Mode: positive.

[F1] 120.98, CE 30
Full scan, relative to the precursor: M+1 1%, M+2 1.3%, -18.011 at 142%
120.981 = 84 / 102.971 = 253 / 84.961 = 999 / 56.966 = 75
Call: Reads as inorganic or metal-containing ion. Confidence 0.80. It comes off at 205 s.

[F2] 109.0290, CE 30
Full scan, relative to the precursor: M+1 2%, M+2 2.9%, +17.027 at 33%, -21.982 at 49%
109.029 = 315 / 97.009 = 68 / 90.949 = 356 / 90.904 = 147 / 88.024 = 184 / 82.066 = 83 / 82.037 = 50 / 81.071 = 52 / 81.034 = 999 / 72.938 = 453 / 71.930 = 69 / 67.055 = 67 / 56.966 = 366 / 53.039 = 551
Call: Small ions: 81.034 C5H5O+, 53.039 C4H5+. It comes off at 210 s.

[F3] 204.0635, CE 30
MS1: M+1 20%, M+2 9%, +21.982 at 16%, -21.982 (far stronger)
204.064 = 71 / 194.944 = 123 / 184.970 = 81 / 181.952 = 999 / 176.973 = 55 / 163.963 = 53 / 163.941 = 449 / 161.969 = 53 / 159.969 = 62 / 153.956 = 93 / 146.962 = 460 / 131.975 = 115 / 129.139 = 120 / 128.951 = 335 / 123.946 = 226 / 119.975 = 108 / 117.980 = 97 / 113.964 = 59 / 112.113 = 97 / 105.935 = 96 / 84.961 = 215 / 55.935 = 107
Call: Not annotated. It comes off at 210 s.

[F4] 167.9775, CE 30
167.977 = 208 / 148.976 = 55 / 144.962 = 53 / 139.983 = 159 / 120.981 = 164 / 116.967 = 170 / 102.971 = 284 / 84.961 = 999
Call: Reads as inorganic or metal-containing ion. Confidence 0.80. It comes off at 210 s.

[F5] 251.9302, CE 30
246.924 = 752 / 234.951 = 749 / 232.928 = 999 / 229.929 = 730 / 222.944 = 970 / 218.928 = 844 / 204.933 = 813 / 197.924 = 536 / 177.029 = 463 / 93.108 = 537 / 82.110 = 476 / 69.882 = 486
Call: Reads as inorganic or metal-containing ion. Confidence 0.65. It comes off at 212 s.

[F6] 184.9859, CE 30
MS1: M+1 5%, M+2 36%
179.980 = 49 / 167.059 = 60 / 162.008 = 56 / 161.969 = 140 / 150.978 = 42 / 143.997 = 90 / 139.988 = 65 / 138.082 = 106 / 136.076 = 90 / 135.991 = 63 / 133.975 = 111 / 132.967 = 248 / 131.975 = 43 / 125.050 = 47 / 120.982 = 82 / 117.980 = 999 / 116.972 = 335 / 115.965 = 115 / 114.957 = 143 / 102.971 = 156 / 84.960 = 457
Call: Reads as inorganic or metal-containing ion. Confidence 0.80. It comes off at 212 s.

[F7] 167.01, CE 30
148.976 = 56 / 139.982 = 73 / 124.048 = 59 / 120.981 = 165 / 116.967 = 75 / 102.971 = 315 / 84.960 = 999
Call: Probably not a sample metabolite as such: calcium adduct ion, CaC3H8N2O2Na+. Confidence 0.86. It comes off at 215 s.

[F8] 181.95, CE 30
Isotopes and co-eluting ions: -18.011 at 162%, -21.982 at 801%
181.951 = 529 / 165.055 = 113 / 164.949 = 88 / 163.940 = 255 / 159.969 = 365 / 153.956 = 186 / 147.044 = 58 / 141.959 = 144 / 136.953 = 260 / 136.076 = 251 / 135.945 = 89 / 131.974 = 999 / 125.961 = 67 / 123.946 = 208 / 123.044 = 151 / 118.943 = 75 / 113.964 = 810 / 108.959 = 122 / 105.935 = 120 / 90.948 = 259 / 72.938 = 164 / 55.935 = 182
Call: Reads as inorganic or metal-containing ion. Confidence 0.80. It comes off at 203 s.

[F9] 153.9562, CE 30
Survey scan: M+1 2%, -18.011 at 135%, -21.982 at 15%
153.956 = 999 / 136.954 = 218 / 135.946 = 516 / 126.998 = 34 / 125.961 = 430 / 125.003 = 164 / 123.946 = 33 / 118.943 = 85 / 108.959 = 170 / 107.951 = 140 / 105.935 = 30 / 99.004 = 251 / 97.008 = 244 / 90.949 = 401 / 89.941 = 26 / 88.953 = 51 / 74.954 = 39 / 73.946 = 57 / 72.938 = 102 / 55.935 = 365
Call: Reads as inorganic or metal-containing ion. Confidence 0.80. It comes off at 217 s.

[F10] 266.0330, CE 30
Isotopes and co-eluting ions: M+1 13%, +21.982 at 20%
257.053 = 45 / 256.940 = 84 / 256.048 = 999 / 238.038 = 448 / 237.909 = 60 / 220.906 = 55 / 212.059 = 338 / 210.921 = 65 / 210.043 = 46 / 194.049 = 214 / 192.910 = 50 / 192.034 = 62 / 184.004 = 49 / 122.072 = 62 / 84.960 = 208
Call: Probably not a sample metabolite as such: calcium adduct ion, CaC10H12NO5+. Confidence 0.64. It comes off at 213 s.

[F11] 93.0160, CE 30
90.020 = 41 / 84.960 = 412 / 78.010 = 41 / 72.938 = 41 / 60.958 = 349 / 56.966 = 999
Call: Reads as inorganic or metal-containing ion. Confidence 0.80. The spectrum may be mixed. It comes off at 207 s.

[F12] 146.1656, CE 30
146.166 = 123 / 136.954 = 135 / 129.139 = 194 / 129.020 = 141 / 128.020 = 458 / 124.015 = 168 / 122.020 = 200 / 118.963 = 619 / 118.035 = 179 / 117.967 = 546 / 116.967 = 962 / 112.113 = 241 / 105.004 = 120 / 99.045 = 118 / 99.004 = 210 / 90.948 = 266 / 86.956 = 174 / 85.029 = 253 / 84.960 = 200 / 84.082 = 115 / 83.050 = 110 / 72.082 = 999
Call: Small ions: 129.139 C7H17N2+, 72.082 C4H10N+. The spectrum may be mixed. It comes off at 204 s.

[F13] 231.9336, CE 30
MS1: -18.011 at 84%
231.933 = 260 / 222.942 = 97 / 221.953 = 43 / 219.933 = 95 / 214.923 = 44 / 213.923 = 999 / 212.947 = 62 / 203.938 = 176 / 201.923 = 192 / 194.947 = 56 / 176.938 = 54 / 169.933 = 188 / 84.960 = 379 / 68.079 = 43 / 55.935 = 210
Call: Reads as inorganic or metal-containing ion. Confidence 0.80. It comes off at 207 s.

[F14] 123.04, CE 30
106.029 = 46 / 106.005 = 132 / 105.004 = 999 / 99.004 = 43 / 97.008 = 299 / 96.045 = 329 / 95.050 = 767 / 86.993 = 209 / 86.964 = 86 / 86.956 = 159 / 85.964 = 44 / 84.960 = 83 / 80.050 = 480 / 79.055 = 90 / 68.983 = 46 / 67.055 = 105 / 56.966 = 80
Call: Unknown. It comes off at 214 s.

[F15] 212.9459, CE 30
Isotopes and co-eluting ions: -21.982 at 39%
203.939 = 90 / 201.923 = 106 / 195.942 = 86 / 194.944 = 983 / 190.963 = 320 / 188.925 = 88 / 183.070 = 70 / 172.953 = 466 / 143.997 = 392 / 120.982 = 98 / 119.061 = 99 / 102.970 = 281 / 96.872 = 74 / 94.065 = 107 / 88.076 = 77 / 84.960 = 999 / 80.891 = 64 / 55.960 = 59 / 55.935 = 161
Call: Reads as inorganic or metal-containing ion. Confidence 0.80. It comes off at 205 s.

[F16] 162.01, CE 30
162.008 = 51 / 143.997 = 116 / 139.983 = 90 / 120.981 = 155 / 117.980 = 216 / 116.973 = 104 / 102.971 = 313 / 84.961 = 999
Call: Reads as inorganic or metal-containing ion. Confidence 0.80. The spectrum may be mixed. It comes off at 215 s.

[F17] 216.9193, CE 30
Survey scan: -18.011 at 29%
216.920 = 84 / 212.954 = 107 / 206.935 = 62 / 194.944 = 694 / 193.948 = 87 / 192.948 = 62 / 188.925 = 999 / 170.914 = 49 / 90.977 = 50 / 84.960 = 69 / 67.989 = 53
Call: Reads as inorganic or metal-containing ion. Confidence 0.80. It comes off at 205 s.

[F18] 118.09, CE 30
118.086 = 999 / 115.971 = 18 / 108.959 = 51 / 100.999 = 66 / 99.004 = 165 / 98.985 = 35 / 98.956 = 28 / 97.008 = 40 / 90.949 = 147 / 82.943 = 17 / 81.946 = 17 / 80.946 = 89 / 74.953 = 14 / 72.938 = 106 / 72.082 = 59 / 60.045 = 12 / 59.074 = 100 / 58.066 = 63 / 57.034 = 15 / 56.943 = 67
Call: No confident match or formula. It comes off at 208 s.

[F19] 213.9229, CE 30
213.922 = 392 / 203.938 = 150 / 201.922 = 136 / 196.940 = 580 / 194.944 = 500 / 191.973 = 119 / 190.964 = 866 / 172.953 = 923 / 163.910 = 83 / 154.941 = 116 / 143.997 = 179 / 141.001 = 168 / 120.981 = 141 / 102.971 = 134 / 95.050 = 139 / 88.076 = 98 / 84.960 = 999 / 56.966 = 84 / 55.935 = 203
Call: Reads as inorganic or metal-containing ion. Confidence 0.80. It comes off at 204 s.

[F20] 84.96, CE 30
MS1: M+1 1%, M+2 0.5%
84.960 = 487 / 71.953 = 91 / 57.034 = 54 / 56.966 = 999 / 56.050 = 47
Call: Unknown. It comes off at 211 s.

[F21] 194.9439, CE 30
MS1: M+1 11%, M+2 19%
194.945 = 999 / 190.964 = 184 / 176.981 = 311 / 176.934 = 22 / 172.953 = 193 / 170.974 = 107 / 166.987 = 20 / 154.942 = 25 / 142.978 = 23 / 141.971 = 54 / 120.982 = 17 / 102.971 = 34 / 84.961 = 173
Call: Reads as inorganic or metal-containing ion. Confidence 0.80. It comes off at 202 s.

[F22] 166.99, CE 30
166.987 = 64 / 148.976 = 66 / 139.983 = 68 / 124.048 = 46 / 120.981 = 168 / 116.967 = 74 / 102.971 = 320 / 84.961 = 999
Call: Reads as inorganic or metal-containing ion. Confidence 0.80. It comes off at 210 s.

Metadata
Organism or sample type: Zea mays
Instrument: Thermo Q Exactive Orbitrap
Study design: Maize plants were grown under different temperature regimes (normal, hot day, hot day and hot night). Developing kernels were sampled at several days after pollination.
Time: 16 days after pollination
Material: Maize kernel
Method: positive mode
Treatment: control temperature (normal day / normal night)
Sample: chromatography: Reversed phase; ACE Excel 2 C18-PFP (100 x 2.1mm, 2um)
Dataset: 2014 Biotron Experiment Metabolites
Accession: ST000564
